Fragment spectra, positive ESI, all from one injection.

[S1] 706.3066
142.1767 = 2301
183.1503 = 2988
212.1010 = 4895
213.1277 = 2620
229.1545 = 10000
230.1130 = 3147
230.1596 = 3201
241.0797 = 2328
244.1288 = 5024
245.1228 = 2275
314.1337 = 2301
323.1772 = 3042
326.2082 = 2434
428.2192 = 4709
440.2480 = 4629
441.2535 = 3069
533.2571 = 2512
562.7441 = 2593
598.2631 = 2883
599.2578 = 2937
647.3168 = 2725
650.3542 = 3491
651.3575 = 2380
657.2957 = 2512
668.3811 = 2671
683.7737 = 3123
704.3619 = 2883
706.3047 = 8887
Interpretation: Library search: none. No formula scored well. tR 4.1 min.

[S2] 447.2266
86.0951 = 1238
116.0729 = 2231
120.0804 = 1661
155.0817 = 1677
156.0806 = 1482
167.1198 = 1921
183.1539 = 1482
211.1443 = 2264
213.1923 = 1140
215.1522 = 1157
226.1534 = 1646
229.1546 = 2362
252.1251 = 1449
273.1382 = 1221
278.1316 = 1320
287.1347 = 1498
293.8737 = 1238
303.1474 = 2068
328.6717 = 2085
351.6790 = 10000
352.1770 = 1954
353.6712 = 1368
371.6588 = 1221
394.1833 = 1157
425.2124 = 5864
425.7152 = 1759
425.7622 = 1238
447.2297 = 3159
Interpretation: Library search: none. No formula scored well. Fragments with one fitting formula: 156.0806 C11H10N+, 120.0804 C8H10N+, 86.0951 C5H12N+. tR 4.2 min.

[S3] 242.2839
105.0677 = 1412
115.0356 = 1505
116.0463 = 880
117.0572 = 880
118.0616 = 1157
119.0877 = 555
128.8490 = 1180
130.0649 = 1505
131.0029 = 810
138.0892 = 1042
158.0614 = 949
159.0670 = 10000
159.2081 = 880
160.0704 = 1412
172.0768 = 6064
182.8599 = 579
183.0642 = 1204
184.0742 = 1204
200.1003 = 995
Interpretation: Best ion formula, uncertain: C16H36N+. Much of the strong signal is not assigned to this ion. tR 5.8 min.

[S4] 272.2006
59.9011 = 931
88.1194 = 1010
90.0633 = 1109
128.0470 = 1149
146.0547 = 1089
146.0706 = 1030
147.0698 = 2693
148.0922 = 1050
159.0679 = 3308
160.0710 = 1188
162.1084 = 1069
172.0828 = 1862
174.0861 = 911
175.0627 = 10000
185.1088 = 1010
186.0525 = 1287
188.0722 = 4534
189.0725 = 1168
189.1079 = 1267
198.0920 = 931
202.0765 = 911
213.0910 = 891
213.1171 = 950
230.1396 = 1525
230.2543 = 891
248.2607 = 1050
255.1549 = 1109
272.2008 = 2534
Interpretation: Best ion formula, uncertain: C18H26NO+. This scan alone may not settle the call. Much of the strong signal is not assigned to this ion. tR 10.7 min.

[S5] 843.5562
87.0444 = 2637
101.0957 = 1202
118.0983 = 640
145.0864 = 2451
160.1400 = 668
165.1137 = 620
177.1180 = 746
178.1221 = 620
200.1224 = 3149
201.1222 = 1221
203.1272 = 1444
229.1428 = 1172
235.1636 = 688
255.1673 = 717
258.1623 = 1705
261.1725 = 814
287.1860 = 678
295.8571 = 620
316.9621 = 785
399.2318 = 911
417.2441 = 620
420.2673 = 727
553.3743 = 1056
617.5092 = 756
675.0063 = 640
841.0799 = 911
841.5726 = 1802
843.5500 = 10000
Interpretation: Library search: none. No formula scored well. Fragments with one fitting formula: 118.0983 C4H12N3O+, 87.0444 C4H7O2+. tR 11.0 min.

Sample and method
Study organism: Homo sapiens
Instrument: maXis
Preparation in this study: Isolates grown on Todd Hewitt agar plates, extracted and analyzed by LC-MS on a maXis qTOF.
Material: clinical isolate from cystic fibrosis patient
Medium: Todd Hewitt agar
Study: CF Strains Todd Hewitt Agar
Keywords: Cystic fibrosis, bacterial isolates
Repository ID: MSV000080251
